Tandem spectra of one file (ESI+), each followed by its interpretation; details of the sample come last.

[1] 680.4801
# over 60%
663.451 [C42H64O4P+]
# 25 to 60%
551.327 [C34H48O4P+],607.389 [C38H56O4P+]
# 5 to 25%
439.202 [C26H32O4P+],495.265 [C30H40O4P+],680.479 [C42H67NO4P+ (precursor)]
-> [M+NH4]+ of C42H63O4P, probably Tris(2,4-di-tert-butylphenyl)phosphate, CC(C)(C)c1ccc(OP(=O)(Oc2ccc(C(C)(C)C)cc2C(C)(C)C)Oc2ccc(C(C)(C)C)cc2C(C)(C)C)c(C(C)(C)C)c1. Class: Organic phosphoric acids and derivatives. tR 7.6 min.
Chance of each structure for C42H63O4P [M+NH4]+: 73% Tris(2,4-di-tert-butylphenyl)phosphate, CC(C)(C)c1ccc(OP(=O)(Oc2ccc(C(C)(C)C)cc2C(C)(C)C)Oc2ccc(C(C)(C)C)cc2C(C)(C)C)c(C(C)(C)C)c1; 4% tris(3,5-ditert-butylphenyl) phosphate, CC(C)(C)c1cc(OP(=O)(Oc2cc(C(C)(C)C)cc(C(C)(C)C)c2)Oc2cc(C(C)(C)C)cc(C(C)(C)C)c2)cc(C(C)(C)C)c1; 23% not listed

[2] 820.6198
# over 60%
820.619 [C48H87NO7P+ (precursor)]
# 5 to 25%
184.074 [C5H15NO4P+],762.597 [C46H83O6P+•]
-> C48H87NO7P+; most likely C48H86NO7P as [M+H]+. No structure assigned. tR 7.2 min.

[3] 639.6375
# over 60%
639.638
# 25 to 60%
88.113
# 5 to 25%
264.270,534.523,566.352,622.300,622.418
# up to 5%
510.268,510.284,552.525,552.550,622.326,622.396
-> By mass alone: 88.113 C5H14N+. Ranked ion formulas (unconfirmed): C40H83N2O3+ (score 0.17, explains 40%). tR 7.1 min.

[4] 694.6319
# over 60%
579.533 [C37H71O4+]
# 25 to 60%
694.630 [C43H84NO5+ (precursor)]
# 5 to 25%
100.113 [C6H14N+]
# up to 5%
634.483
-> Ion formula probably C43H84NO5+. tR 8.0 min.

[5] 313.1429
# over 60%
91.055 [C7H7+],149.024 [C8H5O3+]
# 25 to 60%
313.143 [C19H21O4+ (precursor)]
# 5 to 25%
205.085 [C12H13O3+],239.070 [C15H11O3+],239.238
# up to 5%
95.086,121.025,181.019,257.235,269.030
-> Likely Benzyl butyl phthalate, CCCCOC(=O)c1ccccc1C(=O)OCc1ccccc1 or a close isomer (C19H20O4, [M+H]+). Class: Benzene and substituted derivatives. tR 8.0 min.
Chance of each structure for C19H20O4 [M+H]+: 45% Benzyl butyl phthalate, CCCCOC(=O)c1ccccc1C(=O)OCc1ccccc1; 55% not listed

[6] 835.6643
# over 60%
835.665 [C47H93N2NaO6P+ (precursor)]
# 5 to 25%
652.599,776.591 [C44H84NNaO6P+]
-> Lipid SM 42:2;O2 (C47H93N2O6P, [M+Na]+); chains and positions are not fixed. tR 7.9 min.

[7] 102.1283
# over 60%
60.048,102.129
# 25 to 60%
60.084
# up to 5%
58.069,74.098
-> Ion formula probably C6H16N+. tR 7.9 min.

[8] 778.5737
# over 60%
778.573 [C45H81NO7P+ (precursor)]
# 5 to 25%
361.274 [C23H37O3+],387.289 [C25H39O3+],392.291 [C20H43NO4P+],418.309,637.555
# up to 5%
184.074,307.295,320.335,359.262,389.306 [C25H41O3+],484.288,510.294,743.627,760.562
-> Tentatively the lipid PE O-40:6 (C45H80NO7P, [M+H]+). tR 7.4 min.

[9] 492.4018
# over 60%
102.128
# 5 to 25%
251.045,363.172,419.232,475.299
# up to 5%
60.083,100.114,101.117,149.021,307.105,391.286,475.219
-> By mass alone: 102.128 C6H16N+. Ranked ion formulas (unconfirmed): C30H54NO4+ (score 0.10, explains 27%). tR 8.0 min.

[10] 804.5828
# over 60%
184.073 [C5H15NO4P+],413.266,414.272
# 25 to 60%
621.486,745.470,746.602
# 5 to 25%
185.079,359.261,385.278,387.289 [C25H39O3+],444.328,663.571,796.623
# up to 5%
186.076,361.275 [C23H37O3+],412.951,641.631,788.610,800.661
-> Ion formula probably C47H83NO7P+. This scan alone may not settle the call. tR 7.5 min.

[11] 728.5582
# over 60%
337.274 [C21H37O3+],728.557 [C41H79NO7P+ (precursor)]
# 25 to 60%
392.293
# 5 to 25%
587.539 [C39H71O3+]
# up to 5%
294.316 [C20H40N+],307.300 [C21H39O+],339.290 [C21H39O3+],390.276,460.282 [C23H43NO6P+],710.547 [C41H77NO6P+]
-> Tentatively the lipid PE O-36:3 (C41H78NO7P, [M+H]+). tR 7.3 min.

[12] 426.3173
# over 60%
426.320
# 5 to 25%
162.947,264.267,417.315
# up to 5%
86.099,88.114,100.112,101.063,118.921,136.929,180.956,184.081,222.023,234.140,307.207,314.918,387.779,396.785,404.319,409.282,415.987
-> Precursor loses C6H10O5 to 264.267. By mass alone: 100.112 C6H14N+. tR 7.7 min.

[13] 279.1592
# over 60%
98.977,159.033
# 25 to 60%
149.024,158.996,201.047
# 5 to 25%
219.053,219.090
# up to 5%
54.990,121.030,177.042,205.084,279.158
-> Likely calcium adduct ion: CaC10H27N2O4+. tR 7.9 min.

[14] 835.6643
# over 60%
835.665 [C47H93N2NaO6P+ (precursor)]
# 5 to 25%
652.599,776.593 [C44H84NNaO6P+]
-> Lipid SM 42:2;O2 (C47H93N2O6P, [M+Na]+); chains and positions are not fixed. tR 7.7 min.

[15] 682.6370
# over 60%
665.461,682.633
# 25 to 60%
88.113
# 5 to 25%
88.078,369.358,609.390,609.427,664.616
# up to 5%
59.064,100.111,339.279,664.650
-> Composition C42H84NO5+; not identified further. tR 8.0 min.

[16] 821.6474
# over 60%
821.649 [C46H91N2NaO6P+ (precursor)]
# 5 to 25%
638.584,762.577 [C43H82NNaO6P+]
# up to 5%
763.603 [C44H85NaO6P+]
-> Probably SM 41:2;O2, C46H91N2O6P, as [M+Na]+. tR 7.6 min.

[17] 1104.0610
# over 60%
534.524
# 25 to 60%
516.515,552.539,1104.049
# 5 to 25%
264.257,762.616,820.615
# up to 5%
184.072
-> Ion formula probably C70H139N2O6+. tR 7.2 min.

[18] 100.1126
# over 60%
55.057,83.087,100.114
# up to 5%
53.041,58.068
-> Composition C6H14N+; not identified further. tR 8.0 min.

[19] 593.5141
# over 60%
575.505 [C37H67O4+]
# 25 to 60%
313.274 [C19H37O3+]
# 5 to 25%
311.260 [C19H35O3+],337.274 [C21H37O3+],339.287,593.509 [C37H69O5+ (precursor)]
# up to 5%
355.080
-> C37H69O5+; most likely C37H68O5 as [M+H]+. No structure assigned. Class: Glycerolipids. This scan alone may not settle the call. tR 7.7 min.

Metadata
Sample origin: Rattus norvegicus
This injection: material: plasma; method: RP LC-QTOF
Project: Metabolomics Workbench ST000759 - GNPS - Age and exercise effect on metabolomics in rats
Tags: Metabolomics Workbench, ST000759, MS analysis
